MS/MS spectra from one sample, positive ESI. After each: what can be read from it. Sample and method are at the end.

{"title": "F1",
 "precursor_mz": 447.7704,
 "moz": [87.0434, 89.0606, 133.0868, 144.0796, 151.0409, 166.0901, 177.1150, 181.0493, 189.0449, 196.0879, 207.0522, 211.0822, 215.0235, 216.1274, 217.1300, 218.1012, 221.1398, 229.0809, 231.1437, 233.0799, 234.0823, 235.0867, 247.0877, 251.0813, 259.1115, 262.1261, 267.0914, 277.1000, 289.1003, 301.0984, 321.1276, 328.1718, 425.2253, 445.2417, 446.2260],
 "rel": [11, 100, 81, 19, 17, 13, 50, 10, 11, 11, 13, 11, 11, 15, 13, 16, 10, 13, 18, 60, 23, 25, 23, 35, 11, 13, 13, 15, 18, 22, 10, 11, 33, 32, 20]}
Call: Low-mass fragments fit 89.0606 C4H9O2+, 87.0434 C4H7O2+. RT 225 s.

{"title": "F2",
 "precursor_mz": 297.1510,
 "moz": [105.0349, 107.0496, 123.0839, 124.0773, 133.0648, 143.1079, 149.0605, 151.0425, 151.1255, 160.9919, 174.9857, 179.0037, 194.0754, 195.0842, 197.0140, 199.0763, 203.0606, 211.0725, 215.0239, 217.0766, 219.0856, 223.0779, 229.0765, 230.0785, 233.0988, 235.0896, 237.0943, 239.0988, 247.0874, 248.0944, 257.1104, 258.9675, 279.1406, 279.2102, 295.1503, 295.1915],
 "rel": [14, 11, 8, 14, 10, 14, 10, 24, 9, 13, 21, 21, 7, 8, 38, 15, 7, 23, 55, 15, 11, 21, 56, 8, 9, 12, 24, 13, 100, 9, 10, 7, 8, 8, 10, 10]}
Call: Best ion formula, uncertain: C19H21O3+. This scan alone may not settle the call. Some main peaks are unassigned, so the spectrum may be mixed. RT 226 s.

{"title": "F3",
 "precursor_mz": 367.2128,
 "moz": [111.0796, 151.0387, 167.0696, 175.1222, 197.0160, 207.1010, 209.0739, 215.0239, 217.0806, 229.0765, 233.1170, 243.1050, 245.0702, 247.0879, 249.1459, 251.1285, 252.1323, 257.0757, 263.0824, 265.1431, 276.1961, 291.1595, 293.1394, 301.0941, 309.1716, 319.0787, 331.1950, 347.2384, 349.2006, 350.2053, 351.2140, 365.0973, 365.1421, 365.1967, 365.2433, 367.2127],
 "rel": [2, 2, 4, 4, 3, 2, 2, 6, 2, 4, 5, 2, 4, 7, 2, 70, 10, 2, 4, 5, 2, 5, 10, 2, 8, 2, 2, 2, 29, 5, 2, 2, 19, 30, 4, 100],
 "annotation": ["", "", "C9H11O3+", "", "", "", "", "", "", "", "C14H17O3+", "", "", "", "", "C14H19O4+", "", "", "", "C15H21O4+", "", "C17H23O4+", "C16H21O5+", "", "C17H25O5+", "", "", "", "C20H29O5+", "", "", "", "", "", "", "precursor"]}
Call: Best ion formula, uncertain: C20H31O6+. RT 228 s.

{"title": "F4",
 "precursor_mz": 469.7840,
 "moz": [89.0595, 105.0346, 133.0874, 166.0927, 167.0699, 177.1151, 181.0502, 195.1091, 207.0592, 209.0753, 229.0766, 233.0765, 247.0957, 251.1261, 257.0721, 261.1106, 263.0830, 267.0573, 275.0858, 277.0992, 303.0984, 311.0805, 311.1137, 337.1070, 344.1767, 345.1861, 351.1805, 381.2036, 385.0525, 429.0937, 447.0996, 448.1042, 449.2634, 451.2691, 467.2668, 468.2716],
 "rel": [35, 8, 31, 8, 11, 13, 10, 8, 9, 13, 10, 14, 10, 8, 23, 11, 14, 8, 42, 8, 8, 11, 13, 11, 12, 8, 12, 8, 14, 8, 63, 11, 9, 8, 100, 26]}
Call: Low-mass fragments fit 89.0595 C4H9O2+. RT 229 s.

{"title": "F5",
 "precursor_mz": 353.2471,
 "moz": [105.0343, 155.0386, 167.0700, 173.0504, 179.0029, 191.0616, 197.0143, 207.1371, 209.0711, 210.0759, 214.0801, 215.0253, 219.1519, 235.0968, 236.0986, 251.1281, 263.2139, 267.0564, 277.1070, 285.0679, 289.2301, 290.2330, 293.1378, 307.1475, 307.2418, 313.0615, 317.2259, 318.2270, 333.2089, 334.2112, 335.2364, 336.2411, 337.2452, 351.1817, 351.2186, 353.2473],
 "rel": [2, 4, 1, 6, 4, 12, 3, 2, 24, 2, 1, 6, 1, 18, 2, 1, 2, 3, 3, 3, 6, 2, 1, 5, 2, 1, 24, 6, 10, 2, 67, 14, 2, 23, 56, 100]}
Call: Best ion formula, uncertain: C19H33N2O4+. This scan alone may not settle the call. RT 230 s.

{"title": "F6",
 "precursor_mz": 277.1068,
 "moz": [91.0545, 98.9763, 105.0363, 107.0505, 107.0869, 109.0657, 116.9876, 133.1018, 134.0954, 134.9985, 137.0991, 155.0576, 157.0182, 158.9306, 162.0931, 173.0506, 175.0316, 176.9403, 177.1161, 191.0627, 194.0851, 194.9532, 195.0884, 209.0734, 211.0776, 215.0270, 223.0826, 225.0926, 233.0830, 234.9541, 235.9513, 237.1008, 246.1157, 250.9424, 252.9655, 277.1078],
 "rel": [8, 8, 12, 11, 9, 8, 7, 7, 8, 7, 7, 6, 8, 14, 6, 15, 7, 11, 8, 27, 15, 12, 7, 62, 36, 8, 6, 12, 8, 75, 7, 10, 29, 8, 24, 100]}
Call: Reads as inorganic or metal-containing ion. This scan alone may not settle the call. RT 232 s.

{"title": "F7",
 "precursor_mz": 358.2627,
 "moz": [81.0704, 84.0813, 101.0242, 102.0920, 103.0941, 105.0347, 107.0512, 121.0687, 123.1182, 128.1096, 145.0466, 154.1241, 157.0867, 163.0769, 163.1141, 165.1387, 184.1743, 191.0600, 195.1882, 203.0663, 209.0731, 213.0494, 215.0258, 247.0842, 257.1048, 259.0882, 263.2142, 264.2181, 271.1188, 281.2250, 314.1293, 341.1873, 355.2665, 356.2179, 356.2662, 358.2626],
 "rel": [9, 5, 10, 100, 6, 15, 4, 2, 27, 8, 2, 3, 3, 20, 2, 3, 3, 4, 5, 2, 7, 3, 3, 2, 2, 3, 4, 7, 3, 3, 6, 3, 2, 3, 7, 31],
 "annotation": ["C6H9+", "C5H10N+", "C4H5O3+", "C5H12NO+", "", "C7H5O+", "C7H7O+", "", "C9H15+", "", "", "", "", "C10H11O2+", "", "", "", "", "", "", "", "", "", "", "", "", "", "C13H30NO4+", "", "", "", "", "", "", "", "precursor"]}
Call: Best ion formula, uncertain: C19H36NO5+. This scan alone may not settle the call. RT 233 s.

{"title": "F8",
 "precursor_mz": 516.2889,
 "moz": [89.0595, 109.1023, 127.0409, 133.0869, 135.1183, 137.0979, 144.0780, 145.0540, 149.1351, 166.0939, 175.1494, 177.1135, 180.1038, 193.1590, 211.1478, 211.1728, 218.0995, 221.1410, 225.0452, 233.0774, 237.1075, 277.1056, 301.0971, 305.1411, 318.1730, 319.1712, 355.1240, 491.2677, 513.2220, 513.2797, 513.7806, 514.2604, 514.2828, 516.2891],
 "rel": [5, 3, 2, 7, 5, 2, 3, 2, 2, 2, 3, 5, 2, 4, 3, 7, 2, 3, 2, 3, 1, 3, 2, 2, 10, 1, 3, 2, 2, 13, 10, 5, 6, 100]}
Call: Low-mass fragments fit 137.0979 C9H13O+, 135.1183 C10H15+, 109.1023 C8H13+, 89.0595 C4H9O2+. RT 234 s.

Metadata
Organism: Homo sapiens
MS platform: impact
Study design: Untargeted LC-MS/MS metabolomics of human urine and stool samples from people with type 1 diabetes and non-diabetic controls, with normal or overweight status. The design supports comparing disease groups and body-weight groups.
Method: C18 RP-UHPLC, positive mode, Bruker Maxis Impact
Material: Stool
Data set: SEED - Disease-associated microbial species, for disease diagnosis and preventionof Type I diabetes
